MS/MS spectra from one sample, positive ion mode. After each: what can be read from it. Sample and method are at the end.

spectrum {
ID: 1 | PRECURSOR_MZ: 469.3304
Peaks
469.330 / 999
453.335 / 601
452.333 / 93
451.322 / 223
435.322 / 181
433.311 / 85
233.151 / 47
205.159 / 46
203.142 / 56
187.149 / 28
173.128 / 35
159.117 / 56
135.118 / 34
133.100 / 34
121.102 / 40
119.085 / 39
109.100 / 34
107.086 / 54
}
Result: Neutral losses: H2O to 451.322, 2 H2O to 433.311. Peaks explained: 451.322 C30H43O3+, 433.311 C30H41O2+, 233.151 C15H21O2+, 203.142 C14H19O+, 159.117 C12H15+, 107.086 C8H11+. Ion formula C30H45O4+; adduct and structure open. It comes off at 610 s.

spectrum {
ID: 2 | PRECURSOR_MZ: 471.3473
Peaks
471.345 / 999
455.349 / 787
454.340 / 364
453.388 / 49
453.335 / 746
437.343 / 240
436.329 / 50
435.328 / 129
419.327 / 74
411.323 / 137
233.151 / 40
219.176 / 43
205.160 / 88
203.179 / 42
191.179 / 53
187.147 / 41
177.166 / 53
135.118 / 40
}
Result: Neutral losses: H2O to 453.335, 2 H2O to 435.328, C2H4O2 to 411.323. Main product ions: 453.335 C30H45O3+, 435.328 C30H43O2+, 411.323 C28H43O2+, 219.176 C15H23O+, 205.160 C14H21O+, 187.147 C14H19+. Ion formula C30H47O4+; adduct and structure open. It comes off at 612 s.

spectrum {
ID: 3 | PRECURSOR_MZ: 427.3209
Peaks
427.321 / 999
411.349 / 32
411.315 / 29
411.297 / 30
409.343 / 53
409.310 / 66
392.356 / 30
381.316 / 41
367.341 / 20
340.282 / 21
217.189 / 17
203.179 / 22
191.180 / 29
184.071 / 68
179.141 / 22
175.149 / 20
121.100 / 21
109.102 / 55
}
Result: Neutral losses: H2O to 409.310, CH2O2 to 381.316. Small ions: 109.102 C8H13+. It comes off at 613 s.

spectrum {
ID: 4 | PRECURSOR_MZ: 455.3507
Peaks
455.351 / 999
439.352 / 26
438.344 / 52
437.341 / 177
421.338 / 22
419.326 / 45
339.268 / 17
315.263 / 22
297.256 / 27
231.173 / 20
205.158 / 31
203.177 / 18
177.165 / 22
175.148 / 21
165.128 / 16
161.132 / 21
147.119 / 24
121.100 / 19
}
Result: Neutral losses: H2O to 437.341, 2 H2O to 419.326. Fragments: 437.341 C30H45O2+, 419.326 C30H43O+. Likely formula C30H46O3 ([M+H]+, ion C30H47O3+). It comes off at 614 s.

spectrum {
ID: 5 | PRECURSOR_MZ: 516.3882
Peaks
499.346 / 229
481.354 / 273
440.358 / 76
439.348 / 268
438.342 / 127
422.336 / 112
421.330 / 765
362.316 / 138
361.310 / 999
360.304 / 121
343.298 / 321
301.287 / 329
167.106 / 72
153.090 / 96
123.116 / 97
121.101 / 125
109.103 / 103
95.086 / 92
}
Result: Neutral losses: H2O + NH3 to 481.354, C6H6 to 438.342. Small ions: 109.103 C8H13+, 95.086 C7H11+. It comes off at 617 s.

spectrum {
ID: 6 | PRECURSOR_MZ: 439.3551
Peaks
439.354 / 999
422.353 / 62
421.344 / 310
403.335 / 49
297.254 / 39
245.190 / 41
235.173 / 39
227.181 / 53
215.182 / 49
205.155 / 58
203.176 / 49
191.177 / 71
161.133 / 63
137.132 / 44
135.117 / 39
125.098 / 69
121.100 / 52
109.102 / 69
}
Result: Neutral losses: H2O to 421.344, 2 H2O to 403.335. Main product ions: 421.344 C30H45O+, 227.181 C17H23+, 109.102 C8H13+. Tentative composition C30H47O2+. It comes off at 619 s.

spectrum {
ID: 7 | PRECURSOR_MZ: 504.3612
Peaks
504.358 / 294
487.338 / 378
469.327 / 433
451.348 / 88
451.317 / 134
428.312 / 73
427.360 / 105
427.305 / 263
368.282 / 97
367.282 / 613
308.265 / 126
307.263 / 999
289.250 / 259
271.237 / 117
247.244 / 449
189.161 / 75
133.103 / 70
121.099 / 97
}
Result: Neutral losses: H2O + NH3 to 469.327. Formula candidates: C25H50N3O7+, score 0.52. Assuming C25H50N3O7+: assigned ions: 307.263 C20H35O2+, 247.244 C18H31+. It comes off at 621 s.

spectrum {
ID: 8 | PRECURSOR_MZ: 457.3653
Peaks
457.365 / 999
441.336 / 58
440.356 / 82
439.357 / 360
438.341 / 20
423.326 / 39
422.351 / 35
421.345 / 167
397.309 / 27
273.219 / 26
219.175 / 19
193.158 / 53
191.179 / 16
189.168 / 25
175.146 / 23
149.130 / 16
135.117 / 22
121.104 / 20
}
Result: Neutral losses: H2O to 439.357, 2 H2O to 421.345. Main product ions: 441.336 C29H45O3+, 439.357 C30H47O2+, 423.326 C29H43O2+, 421.345 C30H45O+, 397.309 C27H41O2+, 193.158 C13H21O+. Likely formula C30H48O3 ([M+H]+, ion C30H49O3+). It comes off at 622 s.

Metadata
Sample origin: Euphorbia fiherenensis
Mass spectrometer: Maxis II q-TOF
Preparation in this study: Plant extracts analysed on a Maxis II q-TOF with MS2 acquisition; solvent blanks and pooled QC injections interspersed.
Data set: Various plant parts
Tags: Euphorbia, LC-MS
Repository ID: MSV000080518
